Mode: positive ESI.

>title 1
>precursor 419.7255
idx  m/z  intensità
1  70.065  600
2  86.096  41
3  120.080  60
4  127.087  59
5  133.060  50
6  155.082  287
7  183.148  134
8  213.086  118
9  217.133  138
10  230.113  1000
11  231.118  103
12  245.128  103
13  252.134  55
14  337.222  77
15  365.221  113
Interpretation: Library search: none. No confident formula. Small ions: 127.087 C6H11N2O+, 120.080 C8H10N+, 70.065 C4H8N+. Possible markers: 70.065 (proline immonium). Retention time: 5.2 min.

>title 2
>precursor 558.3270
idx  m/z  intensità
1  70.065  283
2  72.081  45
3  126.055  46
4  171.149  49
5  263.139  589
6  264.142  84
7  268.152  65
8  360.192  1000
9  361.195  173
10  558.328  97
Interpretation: [M+H]+ of C29H43N5O6; probably CC(C)C(N)C(=O)NC(C(=O)N1CCCC1C(=O)N1CCCC1C(=O)NC(Cc1ccccc1)C(=O)O)C(C)C or a near isomer. (p = 0.79). Retention time: 5.2 min.
Peak formulas, by exact mass: 70.065 C4H8N+; 72.081 C4H10N+; 126.055 C6H8NO2+; 171.149 C9H19N2O+; 263.139 C14H19N2O3+; 360.192 C19H26N3O4+; 558.328 C29H44N5O6+ precursor
Possible structures for C29H43N5O6 [M+H]+ (probability): CC(C)C(N)C(=O)NC(C(=O)N1CCCC1C(=O)N1CCCC1C(=O)NC(Cc1ccccc1)C(=O)O)C(C)C, p=0.79; not listed, p=0.21

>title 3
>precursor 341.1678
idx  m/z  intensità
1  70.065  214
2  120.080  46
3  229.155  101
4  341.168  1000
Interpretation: Likely formula C14H26N2O6 ([M+Na]+, ion C14H26N2NaO6+). Likely class: Carboxylic acids and derivatives. This ion alone may not settle the call. (p = 0.87). Retention time: 5.2 min.
Peak formulas, by exact mass: 70.065 C4H8N+; 120.080 C8H10N+; 229.155 C11H21N2O3+; 341.168 C14H26N2NaO6+ precursor

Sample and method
Species: Burkholderia cenocepacia
MS platform: impact II
Run details: extract: C18 SPE; genotype: hmgA mutant (pyomelanin-producing); strain: K56-2; method: positive mode, impact II; medium: M9 minimal medium
Dataset: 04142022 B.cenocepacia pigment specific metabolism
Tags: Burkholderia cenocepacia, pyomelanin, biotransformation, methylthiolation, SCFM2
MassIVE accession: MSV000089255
